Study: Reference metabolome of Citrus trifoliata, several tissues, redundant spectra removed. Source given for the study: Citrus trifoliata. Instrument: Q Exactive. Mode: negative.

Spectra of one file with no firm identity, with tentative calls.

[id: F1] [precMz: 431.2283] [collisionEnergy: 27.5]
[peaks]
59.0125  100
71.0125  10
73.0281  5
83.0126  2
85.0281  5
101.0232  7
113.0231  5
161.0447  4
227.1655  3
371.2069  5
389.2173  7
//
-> Tentative composition C21H35O9-. This spectrum alone may not be enough to confirm it.

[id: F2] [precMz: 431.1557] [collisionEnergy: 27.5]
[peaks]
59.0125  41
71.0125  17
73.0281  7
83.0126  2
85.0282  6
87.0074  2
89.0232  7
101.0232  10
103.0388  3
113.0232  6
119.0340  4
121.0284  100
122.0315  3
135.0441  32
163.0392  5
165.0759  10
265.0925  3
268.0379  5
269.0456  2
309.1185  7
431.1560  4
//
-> Tentative composition C19H27O11-. This spectrum alone may not be enough to confirm it.

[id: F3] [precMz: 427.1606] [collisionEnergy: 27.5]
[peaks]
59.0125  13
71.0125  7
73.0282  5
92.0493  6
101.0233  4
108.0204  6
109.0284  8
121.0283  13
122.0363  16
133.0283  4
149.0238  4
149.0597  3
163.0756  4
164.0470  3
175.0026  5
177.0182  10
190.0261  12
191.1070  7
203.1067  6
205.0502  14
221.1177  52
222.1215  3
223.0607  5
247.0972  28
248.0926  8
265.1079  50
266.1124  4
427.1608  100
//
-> Precursor loses C6H10O5 to 265.1079, C6H12O6 to 247.0972. By mass alone: 122.0363 C5H4N3O-, 108.0204 C4H2N3O-.

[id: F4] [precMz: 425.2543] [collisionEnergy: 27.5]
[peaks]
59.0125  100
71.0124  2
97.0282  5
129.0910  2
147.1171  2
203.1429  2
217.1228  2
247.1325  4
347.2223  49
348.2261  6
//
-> The ion is C23H37O7-.

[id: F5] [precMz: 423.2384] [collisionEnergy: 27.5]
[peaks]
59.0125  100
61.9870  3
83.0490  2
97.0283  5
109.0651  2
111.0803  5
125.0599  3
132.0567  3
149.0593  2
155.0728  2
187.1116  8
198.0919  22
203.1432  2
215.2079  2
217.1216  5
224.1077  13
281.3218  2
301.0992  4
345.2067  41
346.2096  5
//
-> The ion is C23H35O7-.

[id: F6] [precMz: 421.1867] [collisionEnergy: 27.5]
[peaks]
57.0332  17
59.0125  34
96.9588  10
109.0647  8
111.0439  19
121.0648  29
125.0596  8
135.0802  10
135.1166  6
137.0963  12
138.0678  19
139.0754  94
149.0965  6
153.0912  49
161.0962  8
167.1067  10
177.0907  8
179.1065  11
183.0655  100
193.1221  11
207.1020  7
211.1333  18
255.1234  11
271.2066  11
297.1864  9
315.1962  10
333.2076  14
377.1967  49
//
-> Precursor loses CO2 to 377.1967. By mass alone: 138.0678 C6H8N3O-.

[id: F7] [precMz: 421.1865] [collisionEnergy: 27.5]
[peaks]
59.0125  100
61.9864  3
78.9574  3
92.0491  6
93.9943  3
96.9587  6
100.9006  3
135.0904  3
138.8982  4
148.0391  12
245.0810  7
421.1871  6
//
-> C22H29O8-; most likely C22H30O8 as [M-H]-. No structure assigned.

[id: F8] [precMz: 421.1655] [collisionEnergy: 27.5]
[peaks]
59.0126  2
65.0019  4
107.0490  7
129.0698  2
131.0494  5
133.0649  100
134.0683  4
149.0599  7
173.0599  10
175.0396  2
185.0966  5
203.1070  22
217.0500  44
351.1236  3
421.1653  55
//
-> The ion is C25H25O6-.

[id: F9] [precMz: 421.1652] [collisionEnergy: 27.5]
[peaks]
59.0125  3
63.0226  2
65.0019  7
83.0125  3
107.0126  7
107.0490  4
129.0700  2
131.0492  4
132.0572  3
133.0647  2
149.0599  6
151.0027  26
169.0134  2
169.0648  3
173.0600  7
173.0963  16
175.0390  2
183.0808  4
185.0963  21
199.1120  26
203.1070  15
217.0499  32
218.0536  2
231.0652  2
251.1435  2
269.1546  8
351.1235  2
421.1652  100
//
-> The ion is C25H25O6-.

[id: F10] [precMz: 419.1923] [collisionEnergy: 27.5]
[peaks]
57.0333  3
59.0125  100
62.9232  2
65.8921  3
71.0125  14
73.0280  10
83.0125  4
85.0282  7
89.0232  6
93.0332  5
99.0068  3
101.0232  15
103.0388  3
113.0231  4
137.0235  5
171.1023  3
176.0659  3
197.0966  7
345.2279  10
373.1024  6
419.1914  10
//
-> Tentative composition C19H31O10-. This spectrum alone may not be enough to confirm it.

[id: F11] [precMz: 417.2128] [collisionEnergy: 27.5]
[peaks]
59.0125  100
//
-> Tentative composition C20H33O9-.

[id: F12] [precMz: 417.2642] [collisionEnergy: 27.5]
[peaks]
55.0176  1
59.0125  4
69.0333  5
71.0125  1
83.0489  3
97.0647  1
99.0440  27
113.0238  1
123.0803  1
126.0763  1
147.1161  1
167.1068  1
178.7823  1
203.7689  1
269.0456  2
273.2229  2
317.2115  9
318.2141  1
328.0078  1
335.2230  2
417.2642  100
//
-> Tentative composition C25H37O5-.

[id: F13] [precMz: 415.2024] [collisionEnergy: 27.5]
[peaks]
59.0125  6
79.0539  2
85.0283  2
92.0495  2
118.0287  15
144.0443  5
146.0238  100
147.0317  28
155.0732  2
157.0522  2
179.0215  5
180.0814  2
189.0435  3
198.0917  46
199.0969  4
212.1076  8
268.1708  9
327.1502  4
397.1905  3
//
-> Ranked ion formulas (unconfirmed): C18H31N4O5S- (89% of fragment height).

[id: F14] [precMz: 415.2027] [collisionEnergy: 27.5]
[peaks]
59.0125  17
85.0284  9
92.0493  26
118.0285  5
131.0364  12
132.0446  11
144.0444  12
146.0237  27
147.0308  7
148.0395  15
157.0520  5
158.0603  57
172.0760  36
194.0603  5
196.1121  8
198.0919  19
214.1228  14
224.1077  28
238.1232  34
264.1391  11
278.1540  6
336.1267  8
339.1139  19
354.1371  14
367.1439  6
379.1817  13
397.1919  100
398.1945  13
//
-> Precursor loses H2O to 397.1919, 2 H2O to 379.1817.

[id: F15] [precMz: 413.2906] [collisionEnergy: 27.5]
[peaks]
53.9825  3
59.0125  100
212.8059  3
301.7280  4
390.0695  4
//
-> C23H41O6-; most likely C23H42O6 as [M-H]-. No structure assigned.

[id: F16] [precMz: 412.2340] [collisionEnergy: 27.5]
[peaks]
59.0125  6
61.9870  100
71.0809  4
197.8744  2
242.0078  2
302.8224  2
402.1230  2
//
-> Tentative composition C21H34NO7-.

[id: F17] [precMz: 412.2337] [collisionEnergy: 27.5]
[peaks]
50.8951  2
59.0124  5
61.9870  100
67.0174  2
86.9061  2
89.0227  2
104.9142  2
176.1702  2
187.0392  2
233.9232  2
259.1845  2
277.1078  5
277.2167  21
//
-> Tentative composition C21H34NO7-.

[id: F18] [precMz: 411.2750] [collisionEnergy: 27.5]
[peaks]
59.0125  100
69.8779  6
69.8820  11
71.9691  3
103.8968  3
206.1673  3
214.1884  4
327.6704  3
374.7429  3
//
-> C23H39O6-; most likely C23H40O6 as [M-H]-. No structure assigned.

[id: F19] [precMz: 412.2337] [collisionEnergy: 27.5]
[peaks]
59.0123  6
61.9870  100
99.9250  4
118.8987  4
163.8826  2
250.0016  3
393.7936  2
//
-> Tentative composition C21H34NO7-.
